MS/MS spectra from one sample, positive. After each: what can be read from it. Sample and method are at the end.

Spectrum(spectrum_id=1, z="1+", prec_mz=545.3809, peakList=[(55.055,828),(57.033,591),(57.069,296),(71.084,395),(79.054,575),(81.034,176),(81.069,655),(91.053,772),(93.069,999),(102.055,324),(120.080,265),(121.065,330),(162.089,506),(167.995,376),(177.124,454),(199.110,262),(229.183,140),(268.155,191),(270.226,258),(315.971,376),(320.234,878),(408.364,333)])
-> Low-mass fragments fit 121.065 C8H9O+, 120.080 C8H10N+, 102.055 C4H8NO2+, 93.069 C7H9+, 81.069 C6H9+, 81.034 C5H5O+, 79.054 C6H7+, 57.033 C3H5O+, 55.055 C4H7+. Commonly read as 120.080 (phenylalanine immonium), though other structures fit. Observed at 463 s.

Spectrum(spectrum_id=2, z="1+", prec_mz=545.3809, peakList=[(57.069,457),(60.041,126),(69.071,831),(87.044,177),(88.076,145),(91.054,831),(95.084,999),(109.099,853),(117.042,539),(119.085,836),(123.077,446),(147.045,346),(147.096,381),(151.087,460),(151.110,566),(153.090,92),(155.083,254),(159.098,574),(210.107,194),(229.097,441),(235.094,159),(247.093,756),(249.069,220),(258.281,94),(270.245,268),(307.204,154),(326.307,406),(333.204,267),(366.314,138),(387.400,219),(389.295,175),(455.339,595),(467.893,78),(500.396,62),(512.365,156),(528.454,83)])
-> Ion formula probably C28H53N2O8+. This spectrum alone may not be enough to confirm it. Observed at 464 s.
Peaks: 455.339 C26H47O6+ (loss of C2H6N2O2) | 366.314 C26H40N+ (loss of C2H13NO8) | 326.307 C20H40NO2+ | 247.093 C9H15N2O6+ | 229.097 C13H13N2O2+ | 151.087 C8H11N2O+ | 147.045 C9H7O2+ | 123.077 C3H11N2O3+ | 119.085 C9H11+ | 91.054 C7H7+ | 88.076 C4H10NO+ | 87.044 C4H7O2+ | 69.071 C5H9+

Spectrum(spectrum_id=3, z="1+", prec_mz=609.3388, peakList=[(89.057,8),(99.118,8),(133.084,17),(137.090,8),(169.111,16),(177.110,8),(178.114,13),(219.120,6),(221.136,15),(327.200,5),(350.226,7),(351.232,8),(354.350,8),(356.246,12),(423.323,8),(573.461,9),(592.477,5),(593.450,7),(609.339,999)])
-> Ion formula probably C34H50NaO8+. A better scan would help confirm this. Observed at 465 s.

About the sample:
Organism or sample type: Tunicata
Mass spectrometer: 6545 Q-TOF LC/MS
Preparation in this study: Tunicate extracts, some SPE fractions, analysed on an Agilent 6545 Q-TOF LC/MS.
Material: tunicate
Method: Agilent 6545 Q-TOF LC/MS
Dataset: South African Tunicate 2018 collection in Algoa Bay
